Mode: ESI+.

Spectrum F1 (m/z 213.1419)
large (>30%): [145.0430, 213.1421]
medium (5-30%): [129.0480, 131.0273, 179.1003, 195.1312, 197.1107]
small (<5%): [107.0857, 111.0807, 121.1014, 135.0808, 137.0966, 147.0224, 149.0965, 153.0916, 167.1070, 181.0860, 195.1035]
Precursor loses H2O to 195.1312. Fragments with one fitting formula: 121.1014 C9H13+, 107.0857 C8H11+. Eluted at 5.9 min.

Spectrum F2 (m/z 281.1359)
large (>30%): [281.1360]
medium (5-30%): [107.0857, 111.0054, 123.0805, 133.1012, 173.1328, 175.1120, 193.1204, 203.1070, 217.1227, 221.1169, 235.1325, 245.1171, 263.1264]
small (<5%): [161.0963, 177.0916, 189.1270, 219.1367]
C13H22NaO5+; most likely C13H22O5 as [M+Na]+. No structure assigned. Eluted at 5.9 min.
Annotated peaks: 107.0857 = C8H11+ | 111.0054 = C3H4NaO3+ | 123.0805 = C8H11O+ | 133.1012 = C10H13+ | 161.0963 = C11H13O+ | 175.1120 = C12H15O+ | 177.0916 = C11H13O2+ | 189.1270 = C13H17O+ (loss of H5NaO4) | 193.1204 = C10H18NaO2+ (loss of C3H4O3) | 203.1070 = C13H15O2+ (loss of H7NaO3) | 219.1367 = C12H20NaO2+ (loss of CH2O3) | 221.1169 = C13H17O3+ (loss of H5NaO2) | 263.1264 = C13H20NaO4+ (loss of H2O) | 281.1360 = C13H22NaO5+ (precursor)

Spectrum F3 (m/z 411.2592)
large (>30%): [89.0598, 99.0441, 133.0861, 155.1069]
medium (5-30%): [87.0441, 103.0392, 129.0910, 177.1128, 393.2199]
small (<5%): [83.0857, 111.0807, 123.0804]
Ion formula probably C19H39O9+. Another ion of the same compound would help confirm this. Eluted at 6.0 min.
Annotated peaks: 83.0857 = C6H11+ | 87.0441 = C4H7O2+ | 89.0598 = C4H9O2+ | 99.0441 = C5H7O2+ | 103.0392 = C4H7O3+ | 111.0807 = C7H11O+ | 123.0804 = C8H11O+ | 129.0910 = C7H13O2+ | 133.0861 = C6H13O3+ | 155.1069 = C9H15O2+ | 177.1128 = C8H17O4+

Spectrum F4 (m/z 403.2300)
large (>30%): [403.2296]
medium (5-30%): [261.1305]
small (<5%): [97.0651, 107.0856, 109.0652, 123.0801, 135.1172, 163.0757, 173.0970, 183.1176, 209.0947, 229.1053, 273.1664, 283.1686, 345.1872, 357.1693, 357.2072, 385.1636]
Ion formula probably C24H35O3S+. Class: Steroids and steroid derivatives. Eluted at 6.2 min.
Annotated peaks: 97.0651 = C6H9O+ | 107.0856 = C8H11+ | 109.0652 = C7H9O+ | 123.0801 = C8H11O+ | 135.1172 = C10H15+ | 163.0757 = C10H11O2+ | 173.0970 = C12H13O+ | 183.1176 = C14H15+ | 229.1053 = C15H17S+ | 261.1305 = C16H21OS+ | 273.1664 = C18H25S+ | 283.1686 = C19H23O2+ | 345.1872 = C21H29O2S+ (loss of C3H6O) | 403.2296 = C24H35O3S+ (precursor)
Ranked candidates for C24H34O3S [M+H]+: Spiroxasone, CC(=O)SC1CC2=CC(=O)CCC2(C)C2CCC3(C)C(CCC34CCCO4)C12, p=38% | CCC(=O)SC1CC2=CC(=O)CCC2(C)C2CCC3(C)C(C(C)=O)CCC3C12, p=9% | CC(=O)C12SC(C)(C)OC1CC1C3CCC4=CC(=O)CCC4(C)C3CCC12C, p=7% | none of these, p=46%

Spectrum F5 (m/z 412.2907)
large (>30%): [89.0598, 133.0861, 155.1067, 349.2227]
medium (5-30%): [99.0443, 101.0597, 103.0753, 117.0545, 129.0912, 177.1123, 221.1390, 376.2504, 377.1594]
C19H42NO8+; most likely C19H38O8 as [M+NH4]+. No structure assigned. Eluted at 5.9 min.
Annotated peaks: 89.0598 = C4H9O2+ | 99.0443 = C5H7O2+ | 101.0597 = C5H9O2+ | 103.0753 = C5H11O2+ | 117.0545 = C5H9O3+ | 129.0912 = C7H13O2+ | 133.0861 = C6H13O3+ | 155.1067 = C9H15O2+ | 177.1123 = C8H17O4+ | 221.1390 = C10H21O5+ | 349.2227 = C17H33O7+ (loss of C2H9NO)

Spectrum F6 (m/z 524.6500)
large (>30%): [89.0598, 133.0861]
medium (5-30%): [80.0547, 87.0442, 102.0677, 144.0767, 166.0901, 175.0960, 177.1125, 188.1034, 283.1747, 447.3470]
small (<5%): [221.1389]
Fragments with one fitting formula: 144.0767 C5H10N3O2+, 133.0861 C6H13O3+, 89.0598 C4H9O2+, 87.0442 C4H7O2+. Eluted at 6.3 min.

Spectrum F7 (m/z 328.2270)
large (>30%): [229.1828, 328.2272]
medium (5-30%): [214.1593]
Ion formula probably C21H30NO2+. Eluted at 6.0 min.
Annotated peaks: 214.1593 = C15H20N+ | 229.1828 = C16H23N+• | 328.2272 = C21H30NO2+ (precursor)

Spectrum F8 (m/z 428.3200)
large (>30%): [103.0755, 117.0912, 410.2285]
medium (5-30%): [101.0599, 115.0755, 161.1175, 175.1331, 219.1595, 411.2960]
C20H46NO8+; most likely C20H42O8 as [M+NH4]+. No structure assigned. Eluted at 6.3 min.
Annotated peaks: 101.0599 = C5H9O2+ | 103.0755 = C5H11O2+ | 115.0755 = C6H11O2+ | 117.0912 = C6H13O2+ | 161.1175 = C8H17O3+ | 175.1331 = C9H19O3+ | 219.1595 = C11H23O4+ | 411.2960 = C20H43O8+ (loss of NH3)

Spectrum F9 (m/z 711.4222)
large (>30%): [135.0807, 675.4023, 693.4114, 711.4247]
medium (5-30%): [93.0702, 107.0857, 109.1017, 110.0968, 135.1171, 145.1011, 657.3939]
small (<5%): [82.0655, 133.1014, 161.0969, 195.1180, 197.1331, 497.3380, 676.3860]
Ion formula probably C40H59N2O9+. Eluted at 6.0 min.
Annotated peaks: 82.0655 = C5H8N+ | 93.0702 = C7H9+ | 107.0857 = C8H11+ | 109.1017 = C8H13+ | 110.0968 = C7H12N+ | 133.1014 = C10H13+ | 135.0807 = C9H11O+ | 135.1171 = C10H15+ | 145.1011 = C11H13+ | 161.0969 = C11H13O+ | 195.1180 = C15H15+ | 197.1331 = C15H17+ | 497.3380 = C30H45N2O4+ | 675.4023 = C40H55N2O7+ (loss of 2 H2O) | 676.3860 = C40H54NO8+ (loss of H2O + NH3) | 693.4114 = C40H57N2O8+ (loss of H2O) | 711.4247 = C40H59N2O9+ (precursor)

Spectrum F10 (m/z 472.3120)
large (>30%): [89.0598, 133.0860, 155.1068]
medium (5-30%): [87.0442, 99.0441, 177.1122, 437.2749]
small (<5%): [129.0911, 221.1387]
C21H46NO10+; most likely C21H42O10 as [M+NH4]+. No structure assigned. Eluted at 6.2 min.
Annotated peaks: 87.0442 = C4H7O2+ | 89.0598 = C4H9O2+ | 99.0441 = C5H7O2+ | 129.0911 = C7H13O2+ | 133.0860 = C6H13O3+ | 155.1068 = C9H15O2+ | 177.1122 = C8H17O4+ | 221.1387 = C10H21O5+ | 437.2749 = C21H41O9+ (loss of H2O + NH3)

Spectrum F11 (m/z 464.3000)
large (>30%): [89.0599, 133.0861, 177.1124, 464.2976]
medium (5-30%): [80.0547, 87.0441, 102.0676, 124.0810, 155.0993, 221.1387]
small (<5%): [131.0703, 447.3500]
Fragments with one fitting formula: 133.0861 C6H13O3+, 89.0599 C4H9O2+, 87.0441 C4H7O2+. Tentative formulas, best first: C26H42NO6+, score 0.32. Eluted at 6.1 min.

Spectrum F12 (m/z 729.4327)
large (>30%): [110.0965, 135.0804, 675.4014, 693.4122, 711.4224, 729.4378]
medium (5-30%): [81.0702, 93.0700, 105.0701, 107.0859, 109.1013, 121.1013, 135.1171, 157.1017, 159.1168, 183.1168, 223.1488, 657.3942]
Precursor loses H2O to 711.4224, 2 H2O to 693.4122, 3 H2O to 675.4014. Fragments with one fitting formula: 159.1168 C12H15+, 157.1017 C12H13+, 135.1171 C10H15+, 135.0804 C9H11O+, 121.1013 C9H13+, 110.0965 C7H12N+, 109.1013 C8H13+, 107.0859 C8H11+, 105.0701 C8H9+, 93.0700 C7H9+, 81.0702 C6H9+. Tentative formulas, best first: C40H61N2O10+, score 0.43. Eluted at 6.2 min.

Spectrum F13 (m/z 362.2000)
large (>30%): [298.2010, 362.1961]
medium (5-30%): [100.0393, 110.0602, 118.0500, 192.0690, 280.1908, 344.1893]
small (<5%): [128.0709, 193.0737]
C17H32NO5S+; most likely C17H31NO5S as [M+H]+. No structure assigned. Another ion of the same compound would help confirm this. Eluted at 6.2 min.
Annotated peaks: 100.0393 = C4H6NO2+ | 110.0602 = C6H8NO+ | 118.0500 = C4H8NO3+ | 128.0709 = C6H10NO2+ | 192.0690 = C7H14NO3S+ | 280.1908 = C16H26NO3+ (loss of CH6O2S) | 298.2010 = C16H28NO4+ (loss of CH4OS) | 344.1893 = C17H30NO4S+ (loss of H2O) | 362.1961 = C17H32NO5S+ (precursor)

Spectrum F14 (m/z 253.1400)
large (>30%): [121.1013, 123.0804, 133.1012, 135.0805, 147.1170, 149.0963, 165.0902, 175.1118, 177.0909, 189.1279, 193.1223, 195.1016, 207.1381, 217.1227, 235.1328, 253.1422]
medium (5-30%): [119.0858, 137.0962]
No confident match or formula. Eluted at 5.9 min.

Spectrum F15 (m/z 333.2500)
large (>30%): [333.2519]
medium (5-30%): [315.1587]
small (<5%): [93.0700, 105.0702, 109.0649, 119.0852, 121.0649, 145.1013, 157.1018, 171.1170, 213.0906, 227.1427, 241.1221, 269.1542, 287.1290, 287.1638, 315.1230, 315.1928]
Fragments with one fitting formula: 121.0649 C8H9O+, 119.0852 C9H11+, 109.0649 C7H9O+, 105.0702 C8H9+, 93.0700 C7H9+. Eluted at 6.3 min.

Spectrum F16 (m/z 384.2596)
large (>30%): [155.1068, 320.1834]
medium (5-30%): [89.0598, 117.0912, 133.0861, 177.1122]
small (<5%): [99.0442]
C17H38NO8+; most likely C17H34O8 as [M+NH4]+. No structure assigned. A better scan would help confirm this. Eluted at 6.1 min.
Annotated peaks: 89.0598 = C4H9O2+ | 99.0442 = C5H7O2+ | 117.0912 = C6H13O2+ | 133.0861 = C6H13O3+ | 155.1068 = C9H15O2+ | 177.1122 = C8H17O4+

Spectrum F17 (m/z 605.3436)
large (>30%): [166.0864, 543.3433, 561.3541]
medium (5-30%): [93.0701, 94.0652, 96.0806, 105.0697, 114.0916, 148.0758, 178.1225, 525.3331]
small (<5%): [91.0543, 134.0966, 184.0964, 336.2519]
Ion formula probably C32H49N2O9+. Eluted at 6.2 min.
Annotated peaks: 91.0543 = C7H7+ | 93.0701 = C7H9+ | 94.0652 = C6H8N+ | 96.0806 = C6H10N+ | 105.0697 = C8H9+ | 114.0916 = C6H12NO+ | 134.0966 = C9H12N+ | 148.0758 = C9H10NO+ | 166.0864 = C9H12NO2+ | 178.1225 = C11H16NO+ | 184.0964 = C9H14NO3+ | 525.3331 = C31H45N2O5+ (loss of CH4O4) | 543.3433 = C31H47N2O6+ (loss of CH2O3) | 561.3541 = C31H49N2O7+ (loss of CO2)

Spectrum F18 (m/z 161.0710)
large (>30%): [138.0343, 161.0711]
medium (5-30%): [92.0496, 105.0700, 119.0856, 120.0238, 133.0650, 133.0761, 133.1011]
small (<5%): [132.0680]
Ion formula probably C9H9N2O+. The call may need more than this one scan. Eluted at 6.1 min.

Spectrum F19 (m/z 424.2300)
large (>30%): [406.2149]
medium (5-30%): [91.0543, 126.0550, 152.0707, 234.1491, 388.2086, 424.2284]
Precursor loses 2 H2O to 388.2086. Fragments with one fitting formula: 152.0707 C8H10NO2+, 126.0550 C6H8NO2+, 91.0543 C7H7+. Eluted at 6.2 min.

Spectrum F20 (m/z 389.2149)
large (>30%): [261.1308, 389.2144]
C17H34NaO8+; most likely C17H34O8 as [M+Na]+. No structure assigned. Another ion of the same compound would help confirm this. Eluted at 6.1 min.
Annotated peaks: 261.1308 = C10H22NaO6+ | 389.2144 = C17H34NaO8+ (precursor)

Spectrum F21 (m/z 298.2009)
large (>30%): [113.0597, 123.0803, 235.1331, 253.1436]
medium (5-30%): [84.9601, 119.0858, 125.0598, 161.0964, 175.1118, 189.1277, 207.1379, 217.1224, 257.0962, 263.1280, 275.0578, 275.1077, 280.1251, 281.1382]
Ion formula probably C16H28NO4+. Eluted at 6.1 min.
Annotated peaks: 113.0597 = C6H9O2+ | 119.0858 = C9H11+ | 123.0803 = C8H11O+ | 125.0598 = C7H9O2+ | 161.0964 = C11H13O+ | 189.1277 = C13H17O+ | 207.1379 = C13H19O2+ (loss of C3H9NO2) | 217.1224 = C14H17O2+ (loss of C2H11NO2) | 235.1331 = C14H19O3+ (loss of C2H9NO) | 253.1436 = C14H21O4+ (loss of C2H7N)

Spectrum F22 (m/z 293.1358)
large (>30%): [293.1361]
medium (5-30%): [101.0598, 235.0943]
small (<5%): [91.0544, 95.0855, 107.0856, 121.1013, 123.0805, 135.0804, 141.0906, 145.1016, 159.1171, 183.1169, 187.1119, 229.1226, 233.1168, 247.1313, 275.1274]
Ion formula probably C14H22NaO5+. Eluted at 6.0 min.
Annotated peaks: 91.0544 = C7H7+ | 95.0855 = C7H11+ | 101.0598 = C5H9O2+ | 107.0856 = C8H11+ | 121.1013 = C9H13+ | 123.0805 = C8H11O+ | 135.0804 = C9H11O+ | 141.0906 = C8H13O2+ | 145.1016 = C11H13+ | 159.1171 = C12H15+ | 187.1119 = C13H15O+ | 233.1168 = C14H17O3+ (loss of H5NaO2) | 235.0943 = C11H16NaO4+ (loss of C3H6O) | 247.1313 = C13H20NaO3+ (loss of CH2O2) | 293.1361 = C14H22NaO5+ (precursor)

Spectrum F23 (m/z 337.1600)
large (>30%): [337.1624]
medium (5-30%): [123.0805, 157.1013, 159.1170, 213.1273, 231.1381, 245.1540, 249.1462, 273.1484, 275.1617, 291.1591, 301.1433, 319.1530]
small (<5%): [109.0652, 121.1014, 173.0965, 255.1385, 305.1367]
Ion formula probably C16H26NaO6+. Eluted at 6.0 min.
Annotated peaks: 109.0652 = C7H9O+ | 121.1014 = C9H13+ | 123.0805 = C8H11O+ | 157.1013 = C12H13+ | 159.1170 = C12H15+ | 173.0965 = C12H13O+ | 213.1273 = C15H17O+ | 231.1381 = C15H19O2+ | 245.1540 = C16H21O2+ (loss of H5NaO4) | 249.1462 = C13H22NaO3+ (loss of C3H4O3) | 275.1617 = C15H24NaO3+ (loss of CH2O3) | 305.1367 = C15H22NaO5+ (loss of CH4O) | 319.1530 = C16H24NaO5+ (loss of H2O) | 337.1624 = C16H26NaO6+ (precursor)

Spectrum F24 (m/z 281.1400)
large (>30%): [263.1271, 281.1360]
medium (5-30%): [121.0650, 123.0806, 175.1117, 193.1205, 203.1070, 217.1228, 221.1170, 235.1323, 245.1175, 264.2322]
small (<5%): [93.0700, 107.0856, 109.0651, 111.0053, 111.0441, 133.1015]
Fragments with one fitting formula: 133.1015 C10H13+, 123.0806 C8H11O+, 121.0650 C8H9O+, 111.0441 C6H7O2+, 109.0651 C7H9O+, 107.0856 C8H11+, 93.0700 C7H9+. Eluted at 6.1 min.

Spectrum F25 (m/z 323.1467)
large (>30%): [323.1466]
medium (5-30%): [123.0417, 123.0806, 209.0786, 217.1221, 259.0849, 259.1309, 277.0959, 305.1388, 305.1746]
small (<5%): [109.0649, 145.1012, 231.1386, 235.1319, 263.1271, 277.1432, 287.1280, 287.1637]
C15H24NaO6+; most likely C15H24O6 as [M+Na]+. No structure assigned. Eluted at 6.2 min.
Annotated peaks: 109.0649 = C7H9O+ | 123.0417 = C5H8NaO2+ | 123.0806 = C8H11O+ | 145.1012 = C11H13+ | 209.0786 = C9H14NaO4+ | 217.1221 = C14H17O2+ | 231.1386 = C15H19O2+ (loss of H5NaO4) | 259.1309 = C14H20NaO3+ (loss of CH2O2 + H2O) | 263.1271 = C15H19O4+ (loss of H5NaO2) | 323.1466 = C15H24NaO6+ (precursor)

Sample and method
Species: Pseudo-nitzschia multiseries
Acquired on: Q-Exactive
Material: culture dissolved organic matter
Extract: filtered (DOM)
Data set: Pseudonitzschia Metabolomes
